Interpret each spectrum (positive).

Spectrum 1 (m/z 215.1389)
70.065 : 100 [C4H8N+]
84.044 : 2
132.066 : 4 [C5H10NO3+]
215.139 : 4 [C10H19N2O3+ (precursor)]
What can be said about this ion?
Likely H-Pro-Val-OH, CC(C)C(NC(=O)C1CCCN1)C(=O)O or a close isomer (C10H18N2O3, [M+H]+). Class: Carboxylic acids and derivatives. Estimated probability 0.78. RT = 423 s Energy setting: 50.
Structure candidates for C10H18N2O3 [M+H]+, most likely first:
  H-Pro-Val-OH, CC(C)C(NC(=O)C1CCCN1)C(=O)O: 0.78
  something else: 0.22

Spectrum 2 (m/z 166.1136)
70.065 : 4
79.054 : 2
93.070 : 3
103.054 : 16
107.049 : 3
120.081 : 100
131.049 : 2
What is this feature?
No annotation. The spectrum may be mixed. RT = 423 s Energy setting: 50.

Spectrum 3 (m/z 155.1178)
66.970 : 34
84.081 : 72 [C5H10N+]
86.097 : 100 [C5H12N+]
91.905 : 38
What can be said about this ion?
Likely formula C8H14N2O ([M+H]+, ion C8H15N2O+). Estimated probability 0.71. RT = 424 s Energy setting: 50.

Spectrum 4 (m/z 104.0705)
45.034 : 4 [C2H5O+]
56.049 : 100 [C3H6N+]
57.034 : 6 [C3H5O+]
58.065 : 21 [C3H8N+]
61.011 : 66
87.044 : 7 [C4H7O2+]
104.070 : 9 [C4H10NO2+ (precursor)]
Which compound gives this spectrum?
Likely formula C4H9NO2 ([M+H]+, ion C4H10NO2+). Estimated probability 0.86. RT = 424 s Energy setting: 50.
Structure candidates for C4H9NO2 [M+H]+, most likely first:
  (3-aminooxetan-3-yl)methanol, NC1(CO)COC1: 0.11
  something else: 0.89

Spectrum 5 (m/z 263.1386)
65.998 : 4
70.065 : 100 [C4H8N+]
86.096 : 6 [C5H12N+]
139.154 : 5
Identity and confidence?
Best ion formula, uncertain: C14H19N2O3+. Estimated probability 0.64. RT = 424 s Energy setting: 50.
Structure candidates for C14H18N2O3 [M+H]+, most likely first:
  Prolylyphenylalanine, O=C(O)C(Cc1ccccc1)NC(=O)C1CCCN1: 0.18
  something else: 0.82

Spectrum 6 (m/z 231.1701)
72.081 : 100 [C4H10N+]
73.084 : 42
81.081 : 17
86.097 : 62 [C5H12N+]
87.100 : 47
108.975 : 16
What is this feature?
Likely formula C11H22N2O3 ([M+H]+, ion C11H23N2O3+). Class: Carboxylic acids and derivatives. Estimated probability 0.97. RT = 425 s Energy setting: 50.
Structure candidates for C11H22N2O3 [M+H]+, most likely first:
  Valylleucine, CC(C)CC(NC(=O)C(N)C(C)C)C(=O)O: 0.13
  ValylIsoleucine, CCC(C)C(NC(=O)C(N)C(C)C)C(=O)O: 0.09
  something else: 0.78

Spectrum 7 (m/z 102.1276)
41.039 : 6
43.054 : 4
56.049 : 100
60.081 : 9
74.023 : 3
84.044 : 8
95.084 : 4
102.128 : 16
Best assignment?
Composition C6H16N+; not identified further. The spectrum may be mixed. RT = 425 s Energy setting: 50.

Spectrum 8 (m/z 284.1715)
84.081 : 57 [C5H10N+]
87.902 : 15
110.071 : 100 [C5H8N3+]
156.077 : 64 [C6H10N3O2+]
Which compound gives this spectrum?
Likely lysylhistidine, NCCCCC(N)C(=O)NC(Cc1cnc[nH]1)C(=O)O or a close isomer (C12H21N5O3, [M+H]+). Class: Carboxylic acids and derivatives. Estimated probability 0.71. RT = 425 s Energy setting: 50.
Structure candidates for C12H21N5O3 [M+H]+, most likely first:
  lysylhistidine, NCCCCC(N)C(=O)NC(Cc1cnc[nH]1)C(=O)O: 0.71
  something else: 0.29

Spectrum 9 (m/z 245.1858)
56.018 : 3
69.070 : 11 [C5H9+]
70.065 : 5 [C4H8N+]
86.096 : 100 [C5H12N+]
98.060 : 4
181.097 : 4
230.287 : 4
Annotation?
[M+H]+ of C12H24N2O3; a weak lead is H-Leu-Ile-OH, CCC(C)C(NC(=O)C(N)CC(C)C)C(=O)O or something close to it. Class: Carboxylic acids and derivatives. Estimated probability 0.57. RT = 425 s Energy setting: 50.

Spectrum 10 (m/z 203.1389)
50.011 : 7
58.065 : 18 [C3H8N+]
72.081 : 11 [C4H10N+]
84.081 : 54 [C5H10N+]
86.097 : 23 [C5H12N+]
91.938 : 7
112.112 : 100 [C7H14N+]
129.138 : 39 [C7H17N2+]
Best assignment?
Likely formula C9H18N2O3 ([M+H]+, ion C9H19N2O3+). Estimated probability 0.72. The spectrum may be mixed. RT = 425 s Energy setting: 50.

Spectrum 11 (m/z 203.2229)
58.065 : 19 [C3H8N+]
59.008 : 7
84.081 : 58 [C5H10N+]
86.096 : 34 [C5H12N+]
95.991 : 8
112.112 : 100
129.138 : 39 [C7H17N2+ (*CCCCNCCCN)]
162.081 : 8
What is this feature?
[M+H]+ of C10H26N4, probably Spermine, NCCCNCCCCNCCCN. Class: Organonitrogen compounds. Estimated probability 0.71. The spectrum may be mixed. RT = 426 s Energy setting: 50.
Structure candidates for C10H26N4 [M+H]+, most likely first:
  Spermine, NCCCNCCCCNCCCN: 0.71
  something else: 0.29

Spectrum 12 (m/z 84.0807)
42.955 : 4
56.049 : 29 [C3H6N+]
84.081 : 100 [C5H10N+ (precursor)]
What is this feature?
Composition C5H10N+; not identified further. A better scan would help confirm this. Estimated probability 0.98. RT = 426 s Energy setting: 50.

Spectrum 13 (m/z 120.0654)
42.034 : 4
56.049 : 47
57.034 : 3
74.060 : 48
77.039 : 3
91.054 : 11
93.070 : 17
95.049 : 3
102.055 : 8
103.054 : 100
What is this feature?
Composition C4H10NO3+; not identified further. RT = 427 s Energy setting: 50.

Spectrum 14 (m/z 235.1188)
70.065 : 43 [C4H8N+ pyrrolinium (proline/pyrrolidine immonium)]
82.053 : 17
110.071 : 100 [C5H8N3+ histidine immonium]
235.119 : 74 [C11H15N4O2+ (precursor)]
Which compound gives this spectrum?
[M+H]+ of C11H14N4O2, probably Cyclo(his-pro), O=C1C(Cc2cnc[nH]2)N=C(O)C2CCCN12. Class: Carboxylic acids and derivatives. Estimated probability 0.85. RT = 427 s Energy setting: 50.
Structure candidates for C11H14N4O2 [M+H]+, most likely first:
  Cyclo(his-pro), O=C1C(Cc2cnc[nH]2)N=C(O)C2CCCN12: 0.85
  something else: 0.15

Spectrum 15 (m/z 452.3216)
57.070 : 71 [C4H9+]
85.902 : 65
89.060 : 100 [C4H9O2+]
155.070 : 77 [C8H11O3+]
155.976 : 65
Best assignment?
[M+NH4]+ of C22H42O8; a weak lead is Bis[2-(2-butoxyethoxy)ethyl] hexandioate, CCCCOCCOCCOC(=O)CCCCC(=O)OCCOCCOCCCC or something close to it. Estimated probability 0.62. RT = 427 s Energy setting: 50.
Structure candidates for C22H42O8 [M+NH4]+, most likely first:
  Bis[2-(2-butoxyethoxy)ethyl] hexandioate, CCCCOCCOCCOC(=O)CCCCC(=O)OCCOCCOCCCC: 0.30
  CCCCCCCCCCCC(=O)OCC(O)C1OCC(OCCO)C1OCCO: 0.06
  something else: 0.64

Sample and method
Acquired on: Thermo Orbitrap Exploris 240
Sample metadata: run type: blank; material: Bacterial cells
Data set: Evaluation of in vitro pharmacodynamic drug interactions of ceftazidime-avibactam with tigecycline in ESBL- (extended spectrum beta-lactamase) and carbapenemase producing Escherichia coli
